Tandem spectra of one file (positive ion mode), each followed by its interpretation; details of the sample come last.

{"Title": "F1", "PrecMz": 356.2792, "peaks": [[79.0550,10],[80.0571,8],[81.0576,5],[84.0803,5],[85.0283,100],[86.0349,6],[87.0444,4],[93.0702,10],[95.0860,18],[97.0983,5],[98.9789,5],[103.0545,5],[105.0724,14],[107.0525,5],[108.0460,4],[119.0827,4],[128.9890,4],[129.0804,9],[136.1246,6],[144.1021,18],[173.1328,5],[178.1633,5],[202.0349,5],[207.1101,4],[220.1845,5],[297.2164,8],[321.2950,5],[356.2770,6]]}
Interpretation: Ion formula C20H38NO4+; adduct and structure open. Class: Fatty Acyls. tR 6.3 min.
Assigned peaks: 79.0550: C6H7+; 84.0803: C5H10N+; 85.0283: C4H5O2+; 87.0444: C4H7O2+; 93.0702: C7H9+; 95.0860: C7H11+; 103.0545: C8H7+; 144.1021: C7H14NO2+; 173.1328: C13H17+ (loss of C7H21NO4); 356.2770: C20H38NO4+ precursor

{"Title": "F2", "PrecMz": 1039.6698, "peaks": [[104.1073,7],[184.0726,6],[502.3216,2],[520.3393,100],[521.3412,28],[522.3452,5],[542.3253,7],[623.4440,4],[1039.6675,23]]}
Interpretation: Ion formula C52H101N2O14P2+; adduct and structure open. This ion alone may not settle the call. Much of the strong signal is not assigned to this ion. tR 6.5 min.

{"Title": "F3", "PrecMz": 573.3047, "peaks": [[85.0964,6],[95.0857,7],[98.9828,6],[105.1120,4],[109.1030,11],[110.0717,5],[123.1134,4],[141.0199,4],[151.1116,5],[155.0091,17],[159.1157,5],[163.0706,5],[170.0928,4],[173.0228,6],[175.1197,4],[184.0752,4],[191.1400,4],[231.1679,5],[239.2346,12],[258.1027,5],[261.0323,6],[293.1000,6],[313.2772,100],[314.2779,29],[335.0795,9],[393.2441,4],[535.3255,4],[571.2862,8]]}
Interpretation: Ion formula probably C25H50O12P+. A better scan would help confirm this. Much of the strong signal is not assigned to this ion. tR 6.2 min.

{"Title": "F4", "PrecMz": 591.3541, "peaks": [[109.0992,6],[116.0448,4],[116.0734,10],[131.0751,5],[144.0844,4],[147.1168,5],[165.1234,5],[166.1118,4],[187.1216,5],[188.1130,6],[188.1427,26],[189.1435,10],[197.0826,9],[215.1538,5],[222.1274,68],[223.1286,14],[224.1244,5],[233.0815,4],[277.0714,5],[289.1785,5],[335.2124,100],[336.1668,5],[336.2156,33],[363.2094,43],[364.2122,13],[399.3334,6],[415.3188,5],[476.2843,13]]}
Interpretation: Ion formula probably C34H47N4O5+. tR 6.4 min.
Assigned peaks: 147.1168: C11H15+; 165.1234: C6H17N2O3+; 188.1427: C13H18N+; 197.0826: C11H9N4+; 215.1538: C14H19N2+; 222.1274: C16H16N+; 224.1244: C7H18N3O5+; 277.0714: C15H9N4O2+; 335.2124: C22H27N2O+; 476.2843: C33H36N2O+•

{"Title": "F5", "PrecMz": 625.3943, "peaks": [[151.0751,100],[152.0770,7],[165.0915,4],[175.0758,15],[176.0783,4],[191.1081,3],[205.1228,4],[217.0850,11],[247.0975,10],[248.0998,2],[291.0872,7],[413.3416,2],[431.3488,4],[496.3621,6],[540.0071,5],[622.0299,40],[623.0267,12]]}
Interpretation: C34H57O10+; most likely C34H56O10 as [M+H]+. No structure assigned. Class: Prenol lipids. tR 6.5 min.
Assigned peaks: 151.0751: C9H11O2+; 165.0915: C10H13O2+; 175.0758: C11H11O2+; 217.0850: C13H13O3+; 247.0975: C14H15O4+; 291.0872: C15H15O6+

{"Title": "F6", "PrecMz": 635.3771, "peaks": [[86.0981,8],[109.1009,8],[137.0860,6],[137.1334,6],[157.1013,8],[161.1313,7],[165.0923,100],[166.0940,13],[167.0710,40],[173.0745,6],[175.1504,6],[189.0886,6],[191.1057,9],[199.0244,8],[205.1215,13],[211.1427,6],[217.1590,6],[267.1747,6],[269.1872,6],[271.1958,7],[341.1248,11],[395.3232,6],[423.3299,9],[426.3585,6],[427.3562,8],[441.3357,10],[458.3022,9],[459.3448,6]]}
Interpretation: Ion formula probably C35H55O10+. tR 6.1 min.

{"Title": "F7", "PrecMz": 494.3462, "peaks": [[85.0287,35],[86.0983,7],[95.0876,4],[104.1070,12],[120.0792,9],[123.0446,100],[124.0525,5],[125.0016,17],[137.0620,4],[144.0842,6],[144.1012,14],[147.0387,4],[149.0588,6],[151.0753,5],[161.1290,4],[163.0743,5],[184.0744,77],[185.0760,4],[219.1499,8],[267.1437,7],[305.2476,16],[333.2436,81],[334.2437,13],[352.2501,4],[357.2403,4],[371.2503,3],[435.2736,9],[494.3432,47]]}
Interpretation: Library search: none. No formula scored well. Fragments with one fitting formula: 123.0446 C7H7O2+, 104.1070 C5H14NO+, 85.0287 C4H5O2+. tR 6.2 min.

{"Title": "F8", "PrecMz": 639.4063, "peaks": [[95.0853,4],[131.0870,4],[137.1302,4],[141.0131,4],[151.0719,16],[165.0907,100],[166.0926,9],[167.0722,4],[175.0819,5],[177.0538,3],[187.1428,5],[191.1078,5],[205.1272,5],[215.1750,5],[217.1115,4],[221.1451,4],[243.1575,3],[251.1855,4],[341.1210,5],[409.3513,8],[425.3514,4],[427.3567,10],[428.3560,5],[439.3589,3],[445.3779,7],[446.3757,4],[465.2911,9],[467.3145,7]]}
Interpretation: Ion formula C35H59O10+; adduct and structure open. A better scan would help confirm this. tR 6.1 min.
Assigned peaks: 95.0853: C7H11+; 165.0907: C10H13O2+; 191.1078: C12H15O2+; 427.3567: C29H47O2+

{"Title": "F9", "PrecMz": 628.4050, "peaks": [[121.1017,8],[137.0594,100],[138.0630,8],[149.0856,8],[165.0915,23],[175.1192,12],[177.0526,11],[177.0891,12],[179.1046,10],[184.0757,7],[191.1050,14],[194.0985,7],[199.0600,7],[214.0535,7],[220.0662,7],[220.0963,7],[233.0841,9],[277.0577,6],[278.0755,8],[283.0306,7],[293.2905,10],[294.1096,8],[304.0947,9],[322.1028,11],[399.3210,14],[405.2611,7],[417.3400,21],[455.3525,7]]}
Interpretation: Ion formula probably C33H58NO10+. This ion alone may not settle the call. tR 6.3 min.
Assigned peaks: 121.1017: C9H13+; 137.0594: C8H9O2+; 165.0915: C10H13O2+; 184.0757: C12H10NO+; 199.0600: C9H11O5+; 220.0963: C12H14NO3+; 417.3400: C30H43N+•; 455.3525: C30H47O3+ (loss of C3H11NO7)

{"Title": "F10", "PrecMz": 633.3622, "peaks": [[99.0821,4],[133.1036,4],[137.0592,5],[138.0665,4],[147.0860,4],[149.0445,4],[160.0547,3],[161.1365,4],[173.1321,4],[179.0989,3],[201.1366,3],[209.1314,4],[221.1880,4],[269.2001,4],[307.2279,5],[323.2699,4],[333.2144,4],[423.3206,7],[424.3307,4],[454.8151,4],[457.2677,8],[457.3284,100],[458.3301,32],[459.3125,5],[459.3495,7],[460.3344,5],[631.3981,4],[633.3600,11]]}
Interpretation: C33H54NaO10+; most likely C33H54O10 as [M+Na]+. No structure assigned. A better scan would help confirm this. tR 6.3 min.
Assigned peaks: 137.0592: C8H9O2+; 209.1314: C16H17+; 221.1880: C13H26NaO+; 307.2279: C19H31O3+; 457.3284: C27H46NaO4+ (loss of C6H8O6); 459.3125: C28H43O5+ (loss of C5H11NaO5); 459.3495: C29H47O4+ (loss of C4H7NaO6); 633.3600: C33H54NaO10+ precursor

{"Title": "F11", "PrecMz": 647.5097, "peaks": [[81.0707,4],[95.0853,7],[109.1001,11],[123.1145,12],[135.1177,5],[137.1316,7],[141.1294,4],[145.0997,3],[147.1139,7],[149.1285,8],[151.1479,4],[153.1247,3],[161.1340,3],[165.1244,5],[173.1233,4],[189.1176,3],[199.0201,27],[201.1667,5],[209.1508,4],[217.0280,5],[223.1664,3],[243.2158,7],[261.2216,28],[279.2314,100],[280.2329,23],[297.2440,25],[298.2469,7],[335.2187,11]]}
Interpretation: Ion formula probably C36H71O9+. A better scan would help confirm this. tR 6.2 min.
Candidates for C36H70O9 [M+H]+, with the chance of each: 15% O=C(O)CCCCCCCC(O)C(O)CCCCCCCCOC(=O)CCCCCCCC(O)C(O)CCCCCCCCO; 85% something else
Assigned peaks: 81.0707: C6H9+; 95.0853: C7H11+; 135.1177: C10H15+; 137.1316: C10H17+; 261.2216: C18H29O+; 279.2314: C18H31O2+; 297.2440: C18H33O3+

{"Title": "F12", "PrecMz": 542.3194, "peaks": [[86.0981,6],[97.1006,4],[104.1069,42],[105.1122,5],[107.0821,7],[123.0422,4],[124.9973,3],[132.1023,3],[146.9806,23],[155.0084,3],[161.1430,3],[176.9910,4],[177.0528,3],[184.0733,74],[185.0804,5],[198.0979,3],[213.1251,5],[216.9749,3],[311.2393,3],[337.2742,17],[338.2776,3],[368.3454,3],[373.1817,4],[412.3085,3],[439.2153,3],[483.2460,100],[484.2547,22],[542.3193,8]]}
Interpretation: Likely the lipid LPC 18:2 (C26H50NO7P, [M+Na]+). tR 6.4 min.
Assigned peaks: 104.1069: C5H14NO+; 185.0804: C9H13O4+; 337.2742: C21H37O3+; 483.2460: C23H41NaO7P+ (loss of C3H9N); 542.3193: C26H50NNaO7P+ precursor

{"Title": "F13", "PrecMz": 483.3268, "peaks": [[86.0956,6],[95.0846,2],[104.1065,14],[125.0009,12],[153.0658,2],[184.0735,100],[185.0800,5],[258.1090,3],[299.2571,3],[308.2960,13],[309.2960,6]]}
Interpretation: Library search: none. No formula scored well. Fragments with one fitting formula: 104.1065 C5H14NO+, 86.0956 C5H12N+. tR 6.4 min.

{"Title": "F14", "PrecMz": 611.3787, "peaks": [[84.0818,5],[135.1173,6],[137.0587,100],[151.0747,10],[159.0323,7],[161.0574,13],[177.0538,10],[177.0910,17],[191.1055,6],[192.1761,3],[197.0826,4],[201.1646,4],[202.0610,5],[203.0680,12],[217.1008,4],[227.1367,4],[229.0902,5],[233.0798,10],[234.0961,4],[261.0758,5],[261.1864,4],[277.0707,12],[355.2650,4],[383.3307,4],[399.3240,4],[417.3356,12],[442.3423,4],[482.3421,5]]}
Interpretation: Ion formula C33H55O10+; adduct and structure open. A better scan would help confirm this. tR 6.3 min.

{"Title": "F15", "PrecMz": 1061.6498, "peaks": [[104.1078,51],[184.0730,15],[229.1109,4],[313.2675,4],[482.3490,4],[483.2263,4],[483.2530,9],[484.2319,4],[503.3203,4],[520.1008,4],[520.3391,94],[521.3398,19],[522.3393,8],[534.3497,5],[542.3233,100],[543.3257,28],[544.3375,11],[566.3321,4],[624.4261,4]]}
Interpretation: Ion formula probably C52H100N2NaO14P2+. Much of the strong signal is not assigned to this ion. tR 6.5 min.

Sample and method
Organism: Mus musculus
MS platform: maXis
Preparation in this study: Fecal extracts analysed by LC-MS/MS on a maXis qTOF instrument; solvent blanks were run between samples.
Material: feces
Method: maXis qTOF, LC-MS/MS
Treatment: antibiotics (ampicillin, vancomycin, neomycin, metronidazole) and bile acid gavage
Time: 48 hours
Study: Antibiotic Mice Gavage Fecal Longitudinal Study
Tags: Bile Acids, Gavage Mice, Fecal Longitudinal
